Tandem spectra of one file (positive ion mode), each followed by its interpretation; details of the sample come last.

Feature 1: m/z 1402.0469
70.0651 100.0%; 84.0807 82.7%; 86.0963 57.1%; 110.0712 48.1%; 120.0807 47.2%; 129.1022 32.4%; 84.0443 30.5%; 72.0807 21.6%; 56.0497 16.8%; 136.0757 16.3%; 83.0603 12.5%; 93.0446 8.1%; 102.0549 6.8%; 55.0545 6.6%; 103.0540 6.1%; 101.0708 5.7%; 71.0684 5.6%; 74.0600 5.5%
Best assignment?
Small ions: 136.0757 C8H10NO+, 129.1022 C6H13N2O+, 120.0807 C8H10N+, 110.0712 C5H8N3+, 103.0540 C8H7+, 102.0549 C4H8NO2+, 101.0708 C4H9N2O+, 93.0446 C5H5N2+, 86.0963 C5H12N+, 84.0807 C5H10N+, 84.0443 C4H6NO+, 83.0603 C4H7N2+, 74.0600 C3H8NO+, 72.0807 C4H10N+, 70.0651 C4H8N+, 56.0497 C3H6N+, 55.0545 C4H7+. Commonly read as 136.0757 (tyrosine immonium), 120.0807 (phenylalanine immonium), 110.0712 (histidine immonium), though other structures fit. RT 293 s.

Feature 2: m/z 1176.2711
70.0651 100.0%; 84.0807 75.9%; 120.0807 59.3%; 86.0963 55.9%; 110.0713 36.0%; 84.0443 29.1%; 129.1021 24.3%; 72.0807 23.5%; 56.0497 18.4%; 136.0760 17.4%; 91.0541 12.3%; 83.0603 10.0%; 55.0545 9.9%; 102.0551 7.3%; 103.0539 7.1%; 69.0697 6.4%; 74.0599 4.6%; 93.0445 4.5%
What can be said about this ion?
Small ions: 136.0760 C8H10NO+, 129.1021 C6H13N2O+, 120.0807 C8H10N+, 110.0713 C5H8N3+, 103.0539 C8H7+, 102.0551 C4H8NO2+, 91.0541 C7H7+, 86.0963 C5H12N+, 84.0807 C5H10N+, 84.0443 C4H6NO+, 83.0603 C4H7N2+, 72.0807 C4H10N+, 70.0651 C4H8N+, 69.0697 C5H9+, 56.0497 C3H6N+, 55.0545 C4H7+. Commonly read as 136.0760 (tyrosine immonium), 120.0807 (phenylalanine immonium), 110.0713 (histidine immonium), though other structures fit. RT 292 s.

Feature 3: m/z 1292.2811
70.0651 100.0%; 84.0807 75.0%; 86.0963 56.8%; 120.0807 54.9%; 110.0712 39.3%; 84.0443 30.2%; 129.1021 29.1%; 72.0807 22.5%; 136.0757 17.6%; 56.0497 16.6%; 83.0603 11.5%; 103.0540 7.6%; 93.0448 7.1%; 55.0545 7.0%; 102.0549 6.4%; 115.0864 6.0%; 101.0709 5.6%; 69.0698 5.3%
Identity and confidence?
Small ions: 136.0757 C8H10NO+, 129.1021 C6H13N2O+, 120.0807 C8H10N+, 115.0864 C5H11N2O+, 110.0712 C5H8N3+, 103.0540 C8H7+, 102.0549 C4H8NO2+, 101.0709 C4H9N2O+, 93.0448 C5H5N2+, 86.0963 C5H12N+, 84.0807 C5H10N+, 84.0443 C4H6NO+, 83.0603 C4H7N2+, 72.0807 C4H10N+, 70.0651 C4H8N+, 69.0698 C5H9+, 56.0497 C3H6N+, 55.0545 C4H7+. Commonly read as 136.0757 (tyrosine immonium), 120.0807 (phenylalanine immonium), 110.0712 (histidine immonium), though other structures fit. RT 292 s.

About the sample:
Species: Mus musculus
Instrument: Q Exactive
Preparation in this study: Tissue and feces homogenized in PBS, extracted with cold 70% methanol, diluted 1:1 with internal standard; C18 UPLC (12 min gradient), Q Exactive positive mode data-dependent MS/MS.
Run details: genotype: Baat knockout; extract: 70% methanol; material: jejunum
Title: BAAT knockout mouse metabolome
Accession: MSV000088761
